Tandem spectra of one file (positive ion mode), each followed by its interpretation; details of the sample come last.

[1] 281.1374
83.050 11
85.029 15 C4H5O2+
99.045 7
107.086 49 C8H11+
111.045 10
119.087 10
129.056 12
135.080 100 C9H11O+
136.084 13
147.067 10
Call: Tentative composition C15H21O5+. This spectrum alone may not be enough to confirm it. Retention 4.9 min.

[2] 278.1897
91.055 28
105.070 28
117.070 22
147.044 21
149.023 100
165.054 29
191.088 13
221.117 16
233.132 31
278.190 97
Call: Ion formula C20H24N+; adduct and structure open. Retention 5.1 min.

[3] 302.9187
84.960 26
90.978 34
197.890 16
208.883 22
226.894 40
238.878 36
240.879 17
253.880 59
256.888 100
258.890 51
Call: Likely inorganic or metal-containing ion. Retention 7.8 min.

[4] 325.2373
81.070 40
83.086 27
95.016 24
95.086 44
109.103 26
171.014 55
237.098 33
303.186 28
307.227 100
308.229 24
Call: Ion formula C19H33O4+; adduct and structure open. Retention 5.4 min.

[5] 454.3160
100.076 28 C5H10NO+
138.128 10 C9H16N+
142.123 100 C8H16NO+
156.138 46 C9H18NO+
195.138 26 C12H19O2+
281.175 13 C16H25O4+
354.227 47 C19H32NO5+
355.230 13
413.266 10
454.316 90 precursor
Call: Likely formula C25H43NO6 ([M+H]+, ion C25H44NO6+). Retention 5.1 min.

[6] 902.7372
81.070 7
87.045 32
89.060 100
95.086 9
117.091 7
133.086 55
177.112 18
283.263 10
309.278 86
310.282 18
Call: By mass alone: 95.086 C7H11+, 89.060 C4H9O2+, 87.045 C4H7O2+, 81.070 C6H9+. Formula: undetermined. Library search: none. Retention 5.5 min.

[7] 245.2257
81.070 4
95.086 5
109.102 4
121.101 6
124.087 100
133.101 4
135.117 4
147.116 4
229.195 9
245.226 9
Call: Ion formula C18H29+; adduct and structure open. Much of the strong signal is not assigned to this ion. Retention 5.5 min.

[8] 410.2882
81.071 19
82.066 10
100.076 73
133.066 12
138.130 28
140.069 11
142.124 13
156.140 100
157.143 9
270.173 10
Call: By mass alone: 100.076 C5H10NO+, 82.066 C5H8N+, 81.071 C6H9+. Formula: undetermined. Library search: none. Retention 5.0 min.

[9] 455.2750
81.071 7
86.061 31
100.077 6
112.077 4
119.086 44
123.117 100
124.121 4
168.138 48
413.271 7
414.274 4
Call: By mass alone: 123.117 C9H15+, 119.086 C9H11+, 100.077 C5H10NO+, 86.061 C4H8NO+, 81.071 C6H9+. Formula: undetermined. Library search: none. Retention 5.2 min.

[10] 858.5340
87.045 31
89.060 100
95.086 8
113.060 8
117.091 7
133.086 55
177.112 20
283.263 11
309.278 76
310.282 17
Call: By mass alone: 95.086 C7H11+, 89.060 C4H9O2+, 87.045 C4H7O2+. Formula: undetermined. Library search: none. Retention 5.5 min.

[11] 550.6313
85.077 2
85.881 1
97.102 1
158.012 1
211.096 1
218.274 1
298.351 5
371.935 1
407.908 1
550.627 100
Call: By mass alone: 97.102 C7H13+, 85.077 C4H9N2+. Formula: undetermined. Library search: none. Retention 6.0 min.

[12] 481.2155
125.097 24 C8H13O+
140.069 10 C5H11NNaO2+
141.016 82 C4H6NaO4+
263.125 74
265.104 54 C9H17N2O7+
310.131 36 C18H18N2O3+•
312.105 59 C12H19NNaO7+
387.222 34
434.213 79
481.215 100 precursor
Call: Tentative composition C21H34N2NaO9+. Retention 5.2 min.

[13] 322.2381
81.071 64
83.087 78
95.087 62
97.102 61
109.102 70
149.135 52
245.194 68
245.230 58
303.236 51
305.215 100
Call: Tentative composition C19H32NO3+. Another ion of the same compound would help confirm this. Retention 5.3 min.

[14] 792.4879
80.055 7
87.045 29 C4H7O2+
89.060 100
95.086 8 C7H11+
117.091 7 C6H13O2+
133.086 52
177.112 17
283.262 15
309.278 65 C20H37O2+
310.282 12
Call: Tentative composition C43H70NO12+. Retention 5.5 min.

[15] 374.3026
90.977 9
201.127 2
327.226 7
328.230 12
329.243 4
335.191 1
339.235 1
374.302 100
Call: Ion formula C22H41NNaO2+; adduct and structure open. Another ion of the same compound would help confirm this. Retention 5.7 min.

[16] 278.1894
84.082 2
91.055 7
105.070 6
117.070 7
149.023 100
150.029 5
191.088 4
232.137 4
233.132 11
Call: Ion formula C20H24N+; adduct and structure open. Much of the strong signal is not assigned to this ion. Retention 7.5 min.

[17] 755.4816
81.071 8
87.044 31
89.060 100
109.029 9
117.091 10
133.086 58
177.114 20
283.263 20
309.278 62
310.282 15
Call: By mass alone: 109.029 C6H5O2+, 89.060 C4H9O2+, 87.044 C4H7O2+. Formula: undetermined. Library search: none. Retention 5.5 min.

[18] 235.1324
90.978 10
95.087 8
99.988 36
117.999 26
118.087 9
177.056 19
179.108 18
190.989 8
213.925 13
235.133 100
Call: Tentative composition C14H19O3+. Retention 4.8 min.

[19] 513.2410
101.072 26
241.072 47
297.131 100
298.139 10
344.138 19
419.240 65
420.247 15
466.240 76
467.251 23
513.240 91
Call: Formula: undetermined. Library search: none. Retention 5.0 min.

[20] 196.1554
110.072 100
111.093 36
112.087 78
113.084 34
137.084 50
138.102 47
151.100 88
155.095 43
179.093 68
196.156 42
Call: Tentative composition C9H18N5+. This spectrum alone may not be enough to confirm it. Retention 6.1 min.

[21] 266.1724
81.071 10
83.087 12 C6H11+
89.061 9
95.086 15 C7H11+
97.103 10
98.985 100
109.103 11
195.123 19
225.130 14
266.172 85 precursor
Call: Tentative composition C13H25NNaO3+. Another ion of the same compound would help confirm this. Retention 5.9 min.

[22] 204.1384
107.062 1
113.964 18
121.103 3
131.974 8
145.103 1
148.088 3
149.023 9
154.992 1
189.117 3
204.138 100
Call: Tentative composition C13H18NO+. Possibly formed in the source. Retention 5.2 min.

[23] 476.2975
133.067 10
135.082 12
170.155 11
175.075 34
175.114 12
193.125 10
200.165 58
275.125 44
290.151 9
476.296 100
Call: By mass alone: 170.155 C10H20NO+, 135.082 C9H11O+. Formula: undetermined. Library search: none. Retention 5.1 min.

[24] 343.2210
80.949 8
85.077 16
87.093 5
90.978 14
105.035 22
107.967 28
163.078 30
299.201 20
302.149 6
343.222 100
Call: By mass alone: 87.093 C4H11N2+. Formula: undetermined. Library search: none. Retention 7.6 min.

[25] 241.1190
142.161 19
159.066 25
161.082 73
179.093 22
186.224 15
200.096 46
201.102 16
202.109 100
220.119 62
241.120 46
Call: Formula: undetermined. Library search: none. Retention 7.3 min.

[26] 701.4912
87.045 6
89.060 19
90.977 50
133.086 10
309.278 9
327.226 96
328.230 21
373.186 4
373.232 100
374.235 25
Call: By mass alone: 89.060 C4H9O2+, 87.045 C4H7O2+. Formula: undetermined. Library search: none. Retention 5.7 min.

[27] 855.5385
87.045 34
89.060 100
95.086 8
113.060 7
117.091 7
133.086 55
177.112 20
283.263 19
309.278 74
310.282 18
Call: By mass alone: 95.086 C7H11+, 89.060 C4H9O2+, 87.045 C4H7O2+. Formula: undetermined. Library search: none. Retention 5.5 min.

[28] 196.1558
85.077 43 C4H9N2+
97.076 32 C5H9N2+
110.072 100 C5H8N3+
111.092 56 C6H11N2+
112.087 97 C5H10N3+
138.102 57 C7H12N3+
151.098 89 C7H11N4+
179.093 44
179.131 43
196.156 51 precursor
Call: Tentative composition C9H18N5+. Retention 7.4 min.

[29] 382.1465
123.118 5
213.037 100 C7H10NaO6+
214.044 9
335.146 28
336.154 4
382.146 27 precursor
Call: Tentative composition C16H25NNaO8+. Retention 5.0 min.

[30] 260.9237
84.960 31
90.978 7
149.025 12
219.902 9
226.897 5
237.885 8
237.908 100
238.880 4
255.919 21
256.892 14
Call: Likely inorganic or metal-containing ion. Retention 8.0 min.

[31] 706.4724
85.102 19 C6H13+
87.045 36 C4H7O2+
89.060 100 C4H9O2+
121.066 15
133.086 61 C6H13O3+
177.112 20 C8H17O4+
247.205 24 C17H27O+
291.231 20 C19H31O2+
309.278 37 C20H37O2+
706.472 29 precursor
Call: Likely formula C36H64O12 ([M+NH4]+, ion C36H68NO12+). Retention 5.6 min.
Chance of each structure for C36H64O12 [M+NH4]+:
  CCCCCCCCCc1ccc(OCCOCCOCCOCCOCCOCCOCCOCCOCCOCCC(=O)O)cc1: 0.25
  CCCCCCCCCc1ccc(OCCOCCOCCOCCOCCOCCOCCOCCOCCOCC(=O)OC)cc1: 0.04
  not listed: 0.71

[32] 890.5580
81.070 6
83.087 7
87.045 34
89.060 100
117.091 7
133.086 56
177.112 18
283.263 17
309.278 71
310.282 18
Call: By mass alone: 89.060 C4H9O2+, 87.045 C4H7O2+, 81.070 C6H9+. Formula: undetermined. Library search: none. Retention 5.5 min.

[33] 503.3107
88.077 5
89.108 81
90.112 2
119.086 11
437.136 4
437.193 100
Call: By mass alone: 119.086 C9H11+, 89.108 C4H13N2+. Formula: undetermined. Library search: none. Retention 4.9 min.

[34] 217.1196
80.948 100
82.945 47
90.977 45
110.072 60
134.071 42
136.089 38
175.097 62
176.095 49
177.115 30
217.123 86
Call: By mass alone: 134.071 C7H8N3+, 110.072 C5H8N3+. Formula: undetermined. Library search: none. Retention 7.6 min.

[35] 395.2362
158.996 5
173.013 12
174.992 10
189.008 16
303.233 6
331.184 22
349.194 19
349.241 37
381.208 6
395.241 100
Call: Neutral losses: C2H6O to 349.194. Formula: undetermined. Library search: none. Retention 5.9 min.

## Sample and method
Source given for the study: environmental samples
Instrument: Q Exactive
Extract: 50% ethanol swab
Material: surface swab
Setting: roommates apartment
Study: MS Human Habitat Group 4
